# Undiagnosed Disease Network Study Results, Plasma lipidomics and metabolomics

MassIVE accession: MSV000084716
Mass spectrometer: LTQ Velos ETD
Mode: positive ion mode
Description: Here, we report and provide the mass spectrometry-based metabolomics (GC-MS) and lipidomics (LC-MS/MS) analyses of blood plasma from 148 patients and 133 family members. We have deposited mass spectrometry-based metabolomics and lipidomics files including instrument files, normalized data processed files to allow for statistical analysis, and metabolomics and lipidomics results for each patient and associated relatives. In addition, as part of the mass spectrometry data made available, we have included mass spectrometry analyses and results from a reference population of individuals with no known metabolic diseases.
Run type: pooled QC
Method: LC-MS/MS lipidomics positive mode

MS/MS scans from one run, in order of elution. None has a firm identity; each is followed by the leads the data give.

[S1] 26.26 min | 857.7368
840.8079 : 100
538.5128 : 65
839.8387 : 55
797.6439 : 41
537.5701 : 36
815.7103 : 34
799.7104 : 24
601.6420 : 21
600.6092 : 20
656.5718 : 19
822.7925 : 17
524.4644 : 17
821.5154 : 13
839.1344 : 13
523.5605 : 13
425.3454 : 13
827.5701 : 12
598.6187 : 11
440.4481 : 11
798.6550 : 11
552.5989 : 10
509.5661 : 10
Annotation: Tentative composition C53H97N2O6+. This ion alone may not settle the call.

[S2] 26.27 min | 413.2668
301.1800 : 100 (C19H25O3+)
313.1142 : 21
395.3039 : 16
353.2117 : 6
170.9931 : 6
189.1043 : 4
Annotation: Ion C24H38NaO4+, likely [M+Na]+ of C24H38O4; structure open. Likely class: Phenol esters.

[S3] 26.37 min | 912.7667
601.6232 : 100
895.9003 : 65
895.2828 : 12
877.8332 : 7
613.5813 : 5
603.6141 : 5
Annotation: Tentative composition C57H102NO7+. A better scan would help confirm this.

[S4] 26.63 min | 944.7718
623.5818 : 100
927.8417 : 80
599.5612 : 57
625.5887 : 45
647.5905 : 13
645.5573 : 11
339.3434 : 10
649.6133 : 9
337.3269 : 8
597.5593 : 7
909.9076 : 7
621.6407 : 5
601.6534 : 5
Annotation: Tentative composition C61H102NO6+.

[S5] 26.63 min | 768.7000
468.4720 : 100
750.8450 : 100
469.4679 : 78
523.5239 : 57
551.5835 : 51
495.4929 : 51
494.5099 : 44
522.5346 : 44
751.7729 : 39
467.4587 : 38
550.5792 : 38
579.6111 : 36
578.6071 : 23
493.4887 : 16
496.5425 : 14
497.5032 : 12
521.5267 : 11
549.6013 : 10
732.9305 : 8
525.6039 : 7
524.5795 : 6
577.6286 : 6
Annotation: The ion is C47H92NO6+. What was isolated is the M+2 isotope of that ion.

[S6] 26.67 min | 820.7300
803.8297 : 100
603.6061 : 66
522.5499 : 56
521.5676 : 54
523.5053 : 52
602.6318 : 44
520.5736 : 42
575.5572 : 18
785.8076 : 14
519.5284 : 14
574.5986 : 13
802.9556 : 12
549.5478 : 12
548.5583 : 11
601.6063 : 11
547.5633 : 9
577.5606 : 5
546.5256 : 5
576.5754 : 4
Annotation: Tentative composition C51H96NO6+. What was isolated is the M+2 isotope of that ion.

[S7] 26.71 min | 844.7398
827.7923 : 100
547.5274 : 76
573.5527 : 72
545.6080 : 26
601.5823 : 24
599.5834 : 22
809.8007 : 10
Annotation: Tentative composition C53H98NO6+. A better scan would help confirm this.

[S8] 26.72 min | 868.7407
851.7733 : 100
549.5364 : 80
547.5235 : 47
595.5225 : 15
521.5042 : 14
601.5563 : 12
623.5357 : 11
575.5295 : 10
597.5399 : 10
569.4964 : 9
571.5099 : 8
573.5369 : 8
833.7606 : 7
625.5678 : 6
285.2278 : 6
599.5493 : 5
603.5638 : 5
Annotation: Tentative composition C55H98NO6+.

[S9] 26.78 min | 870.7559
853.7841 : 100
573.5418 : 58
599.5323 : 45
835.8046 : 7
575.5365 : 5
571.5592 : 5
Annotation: The ion is C55H100NO6+. A better scan would help confirm this.

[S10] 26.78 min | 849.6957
849.6976 : 100 (C53H94NaO6+ precursor)
569.4568 : 20
547.4751 : 18 (C35H63O4+)
621.4884 : 11 (C39H66NaO4+)
599.5066 : 9 (C39H67O4+)
570.4604 : 5
548.4783 : 5
622.4922 : 4
600.5107 : 3
595.4730 : 3
573.4909 : 2 (C37H65O4+)
263.2381 : 2 (C18H31O+)
95.0857 : 2 (C7H11+)
567.4413 : 2
303.2313 : 1 (C18H32NaO2+)
571.4724 : 1
545.4586 : 1 (C35H61O4+)
109.1016 : 1 (C8H13+)
211.2065 : 1 (C14H27O+)
549.4890 : 1
123.1173 : 1 (C9H15+)
596.4766 : 1
Annotation: Tentative composition C53H94NaO6+.

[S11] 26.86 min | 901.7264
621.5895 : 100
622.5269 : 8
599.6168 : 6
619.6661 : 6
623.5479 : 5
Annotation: The ion is C57H98NaO6+. A better scan would help confirm this.

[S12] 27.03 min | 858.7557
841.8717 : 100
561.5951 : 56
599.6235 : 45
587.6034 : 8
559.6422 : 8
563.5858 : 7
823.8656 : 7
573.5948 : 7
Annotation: The ion is C54H100NO6+. A better scan would help confirm this.

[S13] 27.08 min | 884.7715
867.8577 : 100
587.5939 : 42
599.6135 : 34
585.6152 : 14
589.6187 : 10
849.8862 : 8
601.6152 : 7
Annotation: Tentative composition C56H102NO6+. Some main peaks are unassigned, so the spectrum may be mixed.

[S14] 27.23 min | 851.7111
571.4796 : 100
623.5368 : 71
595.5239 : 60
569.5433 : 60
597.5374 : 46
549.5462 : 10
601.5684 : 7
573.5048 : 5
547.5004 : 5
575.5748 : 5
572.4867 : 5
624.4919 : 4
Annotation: Tentative composition C53H96NaO6+. A better scan would help confirm this.

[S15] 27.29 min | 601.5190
601.5203 : 100 (C39H69O4+ precursor)
95.0857 : 73 (C7H11+)
109.1015 : 48 (C8H13+)
121.1017 : 39 (C9H13+)
135.1174 : 37 (C10H15+)
123.1173 : 29 (C9H15+)
263.2381 : 26 (C18H31O+)
97.1013 : 22 (C7H13+)
149.1331 : 21 (C11H17+)
93.0700 : 20 (C7H9+)
265.2539 : 20 (C18H33O+)
107.0858 : 19 (C8H11+)
137.1331 : 15 (C10H17+)
163.1488 : 14 (C12H19+)
133.1017 : 12 (C10H13+)
161.1332 : 11 (C12H17+)
247.2432 : 11 (C18H31+)
111.1171 : 11 (C8H15+)
151.1487 : 10 (C11H19+)
147.1175 : 10 (C11H15+)
245.2274 : 9 (C18H29+)
175.1488 : 8 (C13H19+)
Annotation: Ion C39H69O4+, likely [M+H-H2O]+ of C39H70O5; structure open.

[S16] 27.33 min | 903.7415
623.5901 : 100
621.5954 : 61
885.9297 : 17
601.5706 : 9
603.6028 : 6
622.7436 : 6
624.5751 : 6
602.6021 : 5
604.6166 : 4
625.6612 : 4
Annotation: Tentative composition C57H100NaO6+. A better scan would help confirm this.

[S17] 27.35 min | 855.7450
599.5801 : 100 (C41H75O2+)
837.8373 : 29
525.5380 : 8
543.5598 : 6
573.5643 : 5 (C39H73O2+)
757.7377 : 5
743.7255 : 5
Annotation: Tentative composition C55H99O6+. This ion alone may not settle the call.

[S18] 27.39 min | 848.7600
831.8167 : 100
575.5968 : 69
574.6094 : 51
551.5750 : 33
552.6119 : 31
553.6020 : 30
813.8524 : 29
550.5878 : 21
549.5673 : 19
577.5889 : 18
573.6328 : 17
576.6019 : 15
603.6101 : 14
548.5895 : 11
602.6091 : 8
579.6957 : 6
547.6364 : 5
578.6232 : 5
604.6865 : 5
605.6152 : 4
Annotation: Tentative composition C53H100NO6+. What was isolated is the M+2 isotope of that ion.

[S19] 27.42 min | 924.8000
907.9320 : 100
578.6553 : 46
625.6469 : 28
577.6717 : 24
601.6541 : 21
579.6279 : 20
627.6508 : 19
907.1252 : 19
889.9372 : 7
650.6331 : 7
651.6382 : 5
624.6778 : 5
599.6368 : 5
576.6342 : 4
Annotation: Tentative composition C59H106NO6+. A better scan would help confirm this.

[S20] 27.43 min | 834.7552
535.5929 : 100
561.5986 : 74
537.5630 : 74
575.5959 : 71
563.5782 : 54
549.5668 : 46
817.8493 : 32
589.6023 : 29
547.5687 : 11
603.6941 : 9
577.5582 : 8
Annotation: Tentative composition C52H100NO6+.

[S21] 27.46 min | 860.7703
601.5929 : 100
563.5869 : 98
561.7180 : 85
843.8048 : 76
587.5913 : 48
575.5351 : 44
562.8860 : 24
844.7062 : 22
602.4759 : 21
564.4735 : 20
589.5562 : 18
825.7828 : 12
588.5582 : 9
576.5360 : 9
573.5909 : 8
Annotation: Tentative composition C54H102NO6+.

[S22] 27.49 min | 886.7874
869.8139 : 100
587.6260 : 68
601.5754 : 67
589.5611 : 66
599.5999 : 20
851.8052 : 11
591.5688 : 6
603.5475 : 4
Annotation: Tentative composition C56H104NO6+.
